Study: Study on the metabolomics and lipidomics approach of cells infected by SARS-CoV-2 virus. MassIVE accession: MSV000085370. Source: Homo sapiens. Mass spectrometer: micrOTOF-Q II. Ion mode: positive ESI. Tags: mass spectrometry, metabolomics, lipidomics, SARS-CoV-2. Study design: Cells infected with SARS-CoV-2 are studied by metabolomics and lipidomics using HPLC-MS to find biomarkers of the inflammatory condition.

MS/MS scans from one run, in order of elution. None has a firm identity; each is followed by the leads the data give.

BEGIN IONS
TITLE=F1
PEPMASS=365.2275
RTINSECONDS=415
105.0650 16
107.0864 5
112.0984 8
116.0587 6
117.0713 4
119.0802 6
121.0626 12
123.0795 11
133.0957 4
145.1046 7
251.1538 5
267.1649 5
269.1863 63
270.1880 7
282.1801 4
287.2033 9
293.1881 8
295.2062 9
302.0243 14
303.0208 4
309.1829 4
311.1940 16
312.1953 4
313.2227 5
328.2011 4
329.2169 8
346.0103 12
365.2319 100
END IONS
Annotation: Best ion formula, uncertain: C21H33O5+. This spectrum alone may not be enough to confirm it.

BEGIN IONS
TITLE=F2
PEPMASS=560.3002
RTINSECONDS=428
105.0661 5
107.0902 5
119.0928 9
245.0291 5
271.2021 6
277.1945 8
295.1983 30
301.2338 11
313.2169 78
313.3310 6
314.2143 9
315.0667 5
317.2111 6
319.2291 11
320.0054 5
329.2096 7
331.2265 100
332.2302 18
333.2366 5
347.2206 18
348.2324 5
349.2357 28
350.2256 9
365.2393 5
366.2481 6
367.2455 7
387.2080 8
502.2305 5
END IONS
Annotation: Best ion formula, uncertain: C27H46NO11+. (p = 0.61).
Peak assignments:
367.2455 = C21H35O5+
366.2481 = C17H36NO7+
349.2357 = C21H33O4+
347.2206 = C21H31O4+
331.2265 = C21H31O3+
317.2111 = C20H29O3+
301.2338 = C17H33O4+
277.1945 = C21H25+
245.0291 = C9H9O8+

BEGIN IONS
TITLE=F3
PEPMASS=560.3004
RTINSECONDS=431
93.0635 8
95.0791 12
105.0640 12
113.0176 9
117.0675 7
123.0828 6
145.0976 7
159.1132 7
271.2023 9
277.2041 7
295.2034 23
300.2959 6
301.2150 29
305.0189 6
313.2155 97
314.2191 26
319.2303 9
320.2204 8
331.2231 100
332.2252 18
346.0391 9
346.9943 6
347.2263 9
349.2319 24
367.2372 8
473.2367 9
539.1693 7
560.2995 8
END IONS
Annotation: Best ion formula, uncertain: C27H46NO11+.
